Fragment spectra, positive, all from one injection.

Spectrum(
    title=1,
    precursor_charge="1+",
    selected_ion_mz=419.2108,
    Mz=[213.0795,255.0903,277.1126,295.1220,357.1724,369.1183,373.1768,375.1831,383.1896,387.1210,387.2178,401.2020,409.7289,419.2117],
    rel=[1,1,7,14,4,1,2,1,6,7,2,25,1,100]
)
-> Mass differences fit 2 H2O to 383.1896. Tentative formulas, best first: C20H37O5P2+ (score 0.30, explains 48%); C21H31N4O3S+ (score 0.12, explains 51%). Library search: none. It comes off at 729 s. CE 32.

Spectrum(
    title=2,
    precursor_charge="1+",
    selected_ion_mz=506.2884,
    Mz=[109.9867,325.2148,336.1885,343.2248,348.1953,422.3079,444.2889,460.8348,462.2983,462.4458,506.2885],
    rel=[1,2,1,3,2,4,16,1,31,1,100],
    ann=["","C20H30NaO2+","","C20H32NaO3+","C23H26NO2+","","C28H39NNaO2+ (loss of CH2O3)","","C28H41NNaO3+ (loss of CO2)","","C29H41NNaO5+ precursor"]
)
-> Ion C29H41NNaO5+, likely [M+Na]+ of C29H41NO5; structure open. Another ion of the same compound would help confirm this. It comes off at 730 s. CE 32.

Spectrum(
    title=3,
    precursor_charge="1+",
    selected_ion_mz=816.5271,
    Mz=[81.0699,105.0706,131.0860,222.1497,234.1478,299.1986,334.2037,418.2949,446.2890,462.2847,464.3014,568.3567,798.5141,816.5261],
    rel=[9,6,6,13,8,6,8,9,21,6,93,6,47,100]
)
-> By mass alone: 131.0860 C10H11+, 81.0699 C6H9+. Formula: undetermined. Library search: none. It comes off at 730 s. CE 32.

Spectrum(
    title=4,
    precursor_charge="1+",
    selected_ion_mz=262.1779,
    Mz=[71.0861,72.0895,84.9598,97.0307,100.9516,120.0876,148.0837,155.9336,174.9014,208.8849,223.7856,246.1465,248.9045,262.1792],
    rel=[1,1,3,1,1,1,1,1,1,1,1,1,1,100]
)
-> Likely inorganic or metal-containing ion. This scan alone may not settle the call. It comes off at 730 s. CE 32.

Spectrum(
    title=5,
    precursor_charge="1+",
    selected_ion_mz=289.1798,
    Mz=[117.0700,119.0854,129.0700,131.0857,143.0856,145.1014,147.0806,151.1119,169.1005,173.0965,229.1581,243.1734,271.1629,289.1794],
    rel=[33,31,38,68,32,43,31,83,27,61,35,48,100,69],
    ann=["C9H9+","C9H11+","C10H9+","C10H11+","C11H11+","C11H13+","C10H11O+","C10H15O+","C13H13+","C12H13O+","C16H21O+ (loss of C2H4O2)","","","C18H25O3+ precursor"]
)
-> The ion is C18H25O3+. It comes off at 731 s. CE 32.

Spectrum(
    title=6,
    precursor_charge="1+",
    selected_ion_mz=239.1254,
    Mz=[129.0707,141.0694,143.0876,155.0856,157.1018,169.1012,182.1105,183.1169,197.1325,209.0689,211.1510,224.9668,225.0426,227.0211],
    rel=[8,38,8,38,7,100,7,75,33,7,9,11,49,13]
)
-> Likely siloxane background ion. This scan alone may not settle the call. The spectrum may be mixed. It comes off at 731 s. CE 32.

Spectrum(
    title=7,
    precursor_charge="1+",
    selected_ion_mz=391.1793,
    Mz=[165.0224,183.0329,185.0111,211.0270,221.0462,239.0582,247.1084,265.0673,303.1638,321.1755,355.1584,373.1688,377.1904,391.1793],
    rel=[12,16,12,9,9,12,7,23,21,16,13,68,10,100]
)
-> Likely metal adduct ion. It comes off at 731 s. CE 32.

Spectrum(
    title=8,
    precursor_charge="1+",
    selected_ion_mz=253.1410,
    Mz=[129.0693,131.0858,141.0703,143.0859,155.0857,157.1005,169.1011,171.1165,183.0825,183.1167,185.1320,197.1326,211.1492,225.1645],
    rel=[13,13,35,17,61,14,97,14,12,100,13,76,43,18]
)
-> Ion formula probably C12H22NaO4+. This spectrum alone may not be enough to confirm it. It comes off at 731 s. CE 32.

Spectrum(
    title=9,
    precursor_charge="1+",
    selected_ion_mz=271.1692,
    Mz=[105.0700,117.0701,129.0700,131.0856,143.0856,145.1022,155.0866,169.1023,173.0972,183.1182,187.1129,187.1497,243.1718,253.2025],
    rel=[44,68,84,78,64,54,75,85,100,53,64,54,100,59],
    ann=["C8H9+","C9H9+","C10H9+","C10H11+","C11H11+","C11H13+","C12H11+","","C12H13O+ (loss of C6H10O)","","C13H15O+ (loss of C5H8O)","","",""]
)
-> The ion is C18H23O2+. It comes off at 731 s. CE 32.

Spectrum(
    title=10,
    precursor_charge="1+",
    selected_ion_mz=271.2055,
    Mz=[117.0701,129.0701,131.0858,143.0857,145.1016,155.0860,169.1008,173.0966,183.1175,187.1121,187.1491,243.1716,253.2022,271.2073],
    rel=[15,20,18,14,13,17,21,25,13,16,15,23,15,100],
    ann=["C9H9+","C10H9+","C10H11+","C11H11+","C11H13+","C12H11+","C13H13+","C12H13O+ (loss of C7H14)","C14H15+ (loss of C5H12O)","C13H15O+ (loss of C6H12)","C14H19+ (loss of C5H8O)","","","C19H27O+ precursor"]
)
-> Ion formula probably C19H27O+. Possibly formed in the source. The spectrum may be mixed. It comes off at 732 s. CE 32.

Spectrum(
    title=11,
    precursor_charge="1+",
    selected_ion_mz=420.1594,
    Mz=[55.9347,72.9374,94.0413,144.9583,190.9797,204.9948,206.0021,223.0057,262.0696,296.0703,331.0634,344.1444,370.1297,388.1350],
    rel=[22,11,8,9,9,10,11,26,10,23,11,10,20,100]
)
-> Reads as iron adduct ion (FeC18H35NO4Cl+). It comes off at 732 s. CE 32.

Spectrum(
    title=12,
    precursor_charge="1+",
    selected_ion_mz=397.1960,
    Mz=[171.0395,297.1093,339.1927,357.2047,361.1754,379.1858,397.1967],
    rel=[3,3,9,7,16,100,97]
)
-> Mass differences fit H2O to 379.1858, 2 H2O to 361.1754. Formula: undetermined. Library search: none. It comes off at 732 s. CE 32.

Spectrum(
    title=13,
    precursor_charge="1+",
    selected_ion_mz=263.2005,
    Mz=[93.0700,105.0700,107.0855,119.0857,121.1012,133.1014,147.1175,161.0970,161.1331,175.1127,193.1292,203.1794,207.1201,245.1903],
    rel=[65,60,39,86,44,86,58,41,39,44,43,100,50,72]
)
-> Mass differences fit H2O to 245.1903, C2H4O2 to 203.1794. Tentative formulas, best first: C17H27O2+ (score 0.96, explains 77%). Assuming C17H27O2+: fragments: 245.1903 C17H25O+, 203.1794 C15H23+, 175.1127 C12H15O+, 161.1331 C12H17+, 161.0970 C11H13O+, 147.1175 C11H15+, 133.1014 C10H13+, 121.1012 C9H13+, 119.0857 C9H11+, 107.0855 C8H11+, 105.0700 C8H9+, 93.0700 C7H9+. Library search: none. It comes off at 732 s. CE 32.

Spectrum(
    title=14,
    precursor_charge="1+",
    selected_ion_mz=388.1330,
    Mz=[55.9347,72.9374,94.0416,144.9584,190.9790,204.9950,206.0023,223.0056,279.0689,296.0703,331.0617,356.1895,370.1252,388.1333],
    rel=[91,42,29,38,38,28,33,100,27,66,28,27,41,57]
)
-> Reads as iron adduct ion (FeC17H31NO3Cl+). It comes off at 733 s. CE 32.

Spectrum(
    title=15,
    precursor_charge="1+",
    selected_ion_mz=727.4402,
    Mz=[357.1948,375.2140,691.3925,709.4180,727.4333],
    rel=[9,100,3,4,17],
    ann=["","C20H32NaO5+","","","C40H64NaO10+ precursor"]
)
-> Ion formula probably C40H64NaO10+. This scan alone may not settle the call. It comes off at 733 s. CE 32.

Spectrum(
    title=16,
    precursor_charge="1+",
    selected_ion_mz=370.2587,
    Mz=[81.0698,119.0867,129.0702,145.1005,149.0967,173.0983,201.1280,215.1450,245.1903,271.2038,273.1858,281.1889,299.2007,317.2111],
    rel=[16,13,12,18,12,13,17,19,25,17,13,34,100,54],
    ann=["C6H9+","","C10H9+","C11H13+","C10H13O+","","C14H17O+","","C17H25O+","","C18H25O2+ (loss of C2H11NO3)","","C20H27O2+ (loss of H9NO3)","C20H29O3+ (loss of 2 H2O + NH3)"]
)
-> [M+NH4]+ of C20H32O5; probably Prostaglandin E2, CCCCCC(O)C=CC1C(O)CC(=O)C1CC=CCCCC(=O)O or a near isomer. Class: Fatty Acyls. It comes off at 733 s. CE 32.
Structure candidates for C20H32O5 [M+NH4]+, most likely first: Prostaglandin E2, CCCCCC(O)C=CC1C(O)CC(=O)C1CC=CCCCC(=O)O, p=48%; CCCCCC=CCC1C(=O)CC(O)C1C=CC(O)CCCC(=O)O, p=9%; something else, p=43%

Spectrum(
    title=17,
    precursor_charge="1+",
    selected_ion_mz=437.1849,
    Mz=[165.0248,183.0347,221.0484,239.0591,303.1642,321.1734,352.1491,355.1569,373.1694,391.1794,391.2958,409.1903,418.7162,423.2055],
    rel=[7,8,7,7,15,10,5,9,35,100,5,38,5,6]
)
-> Mass differences fit CO to 409.1903, CH2O2 to 391.1794, CH2O2 + H2O to 373.1694. Tentative formulas, best first: C20H29N4O5S+ (score 0.38, explains 73%). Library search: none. It comes off at 734 s. CE 32.

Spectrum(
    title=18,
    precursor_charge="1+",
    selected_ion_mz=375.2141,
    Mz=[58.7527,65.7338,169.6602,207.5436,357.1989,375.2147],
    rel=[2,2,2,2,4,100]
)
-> The ion is C20H32NaO5+. This scan alone may not settle the call. It comes off at 734 s. CE 32.

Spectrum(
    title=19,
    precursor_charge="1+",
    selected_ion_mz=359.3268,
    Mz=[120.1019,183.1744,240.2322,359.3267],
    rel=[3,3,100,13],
    ann=["","","C15H30NO+","C20H43N2O3+ precursor"]
)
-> [M]+ of C20H43N2O3; probably CCCCCCCCCCCC(=O)NCCC[N+](C)(C)CC(O)CO or a near isomer. Class: Fatty Acyls. It comes off at 735 s. CE 32.
Structure candidates for C20H43N2O3 [M]+, most likely first: CCCCCCCCCCCC(=O)NCCC[N+](C)(C)CC(O)CO, p=73%; something else, p=27%

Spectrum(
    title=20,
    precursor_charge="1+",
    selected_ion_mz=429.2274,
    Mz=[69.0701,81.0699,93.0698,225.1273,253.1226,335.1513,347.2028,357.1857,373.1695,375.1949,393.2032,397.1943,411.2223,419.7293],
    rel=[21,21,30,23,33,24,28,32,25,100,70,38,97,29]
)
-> Ion formula probably C25H33O6+. It comes off at 735 s. CE 32.

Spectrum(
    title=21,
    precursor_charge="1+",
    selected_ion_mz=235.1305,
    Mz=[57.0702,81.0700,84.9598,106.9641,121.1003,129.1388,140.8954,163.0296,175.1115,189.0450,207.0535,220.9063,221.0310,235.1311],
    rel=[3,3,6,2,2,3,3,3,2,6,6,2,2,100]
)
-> The ion is C12H20NaO3+. Another ion of the same compound would help confirm this. It comes off at 736 s. CE 32.

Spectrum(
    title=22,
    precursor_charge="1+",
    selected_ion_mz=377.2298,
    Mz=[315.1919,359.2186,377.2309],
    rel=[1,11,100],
    ann=["","C20H32NaO4+ (loss of H2O)","C20H34NaO5+ precursor"]
)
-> Tentatively dinoprost, CCCCCC(O)C=CC1C(O)CC(O)C1CC=CCCCC(=O)O (C20H34O5, [M+Na]+). Class: Fatty Acyls. It comes off at 736 s. CE 32.
Structure candidates for C20H34O5 [M+Na]+, most likely first: dinoprost, CCCCCC(O)C=CC1C(O)CC(O)C1CC=CCCCC(=O)O, p=65%; 5-F2c-IsoP, CCCCCC=CCC1C(O)CC(O)C1C=CC(O)CCCC(=O)O, p=8%; CCC(O)C=CC1C(O)CC(O)C1CC=CCCCCCCC(=O)O, p=5%; 11-epi-8-F2t-IsoP, CCCCCC1C(O)CC(O)C1C=CC(O)CC=CCCCC(=O)O, p=5%; CCCCCC=CCC(O)C=CC1C(O)CC(O)C1CCCC(=O)O, p=4%; something else, p=13%

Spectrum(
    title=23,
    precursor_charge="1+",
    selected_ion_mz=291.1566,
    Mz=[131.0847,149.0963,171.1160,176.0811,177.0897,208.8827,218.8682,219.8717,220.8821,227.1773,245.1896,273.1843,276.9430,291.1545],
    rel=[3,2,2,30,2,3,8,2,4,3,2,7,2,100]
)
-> By mass alone: 149.0963 C10H13O+. Formula: undetermined. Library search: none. It comes off at 736 s. CE 32.

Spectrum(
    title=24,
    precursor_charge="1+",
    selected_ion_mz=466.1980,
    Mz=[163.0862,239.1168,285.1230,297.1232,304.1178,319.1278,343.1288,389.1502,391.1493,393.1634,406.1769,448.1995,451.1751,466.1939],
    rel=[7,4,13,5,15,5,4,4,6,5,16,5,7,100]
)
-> Mass differences fit C2H4O2 to 406.1769. Formula: undetermined. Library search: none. It comes off at 737 s. CE 32.

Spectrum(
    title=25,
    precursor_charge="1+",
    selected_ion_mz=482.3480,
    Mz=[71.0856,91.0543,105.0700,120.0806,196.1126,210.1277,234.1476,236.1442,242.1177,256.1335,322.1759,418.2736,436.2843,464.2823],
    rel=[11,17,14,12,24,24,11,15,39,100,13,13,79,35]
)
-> By mass alone: 120.0806 C8H10N+, 105.0700 C8H9+, 91.0543 C7H7+, 71.0856 C5H11+. Possible markers: 91.0543 (benzyl or tropylium). Formula: undetermined. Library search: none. The spectrum may be mixed. It comes off at 737 s. CE 32.

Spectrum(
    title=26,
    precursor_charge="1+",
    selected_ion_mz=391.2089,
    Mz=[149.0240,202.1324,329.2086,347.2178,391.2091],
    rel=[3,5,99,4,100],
    ann=["","","C19H30NaO3+ (loss of CH2O3)","","C20H32NaO6+ precursor"]
)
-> Ion C20H32NaO6+, likely [M+Na]+ of C20H32O6; structure open. It comes off at 738 s. CE 32.

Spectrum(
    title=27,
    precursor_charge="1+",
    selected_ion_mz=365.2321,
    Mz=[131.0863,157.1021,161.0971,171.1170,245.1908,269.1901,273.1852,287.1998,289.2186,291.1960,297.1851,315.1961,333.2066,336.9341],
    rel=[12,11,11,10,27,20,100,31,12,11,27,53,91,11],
    ann=["C10H11+","C12H13+","C11H13O+","C13H15+","C17H25O+","C19H25O+ (loss of C2H8O4)","C18H25O2+ (loss of C3H8O3)","C19H27O2+ (loss of C2H6O3)","","C18H27O3+ (loss of C3H6O2)","C20H25O2+ (loss of CH8O3)","C20H27O3+ (loss of CH6O2)","C20H29O4+ (loss of CH4O)",""]
)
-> Ion C21H33O5+, likely [M+H]+ of C21H32O5; structure open. It comes off at 738 s. CE 32.

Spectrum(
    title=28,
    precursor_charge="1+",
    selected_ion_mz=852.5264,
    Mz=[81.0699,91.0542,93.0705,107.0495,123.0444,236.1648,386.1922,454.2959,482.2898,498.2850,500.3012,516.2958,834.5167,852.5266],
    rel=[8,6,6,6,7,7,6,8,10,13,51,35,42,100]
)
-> Mass differences fit H2O to 834.5167. By mass alone: 123.0444 C7H7O2+, 107.0495 C7H7O+, 93.0705 C7H9+, 91.0542 C7H7+, 81.0699 C6H9+. Formula: undetermined. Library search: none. It comes off at 738 s. CE 32.

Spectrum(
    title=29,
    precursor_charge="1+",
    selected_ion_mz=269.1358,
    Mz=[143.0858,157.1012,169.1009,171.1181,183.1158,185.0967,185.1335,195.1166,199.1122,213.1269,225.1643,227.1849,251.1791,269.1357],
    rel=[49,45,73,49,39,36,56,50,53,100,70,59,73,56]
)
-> Ion formula probably C12H22NaO5+. This spectrum alone may not be enough to confirm it. It comes off at 739 s. CE 32.

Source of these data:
Organism or sample type: Homo sapiens
Acquired on: Thermo Q Exactive HF-X Orbitrap
Sample metadata: birth outcome: Not-live birth; clinical group: low semen quality; material: seminal plasma; seminal quality: LSQ; chromatography: Reversed phase; Acquity UPLC HSS T3 C18 (100 x 2.1mm, 1.8um)
Data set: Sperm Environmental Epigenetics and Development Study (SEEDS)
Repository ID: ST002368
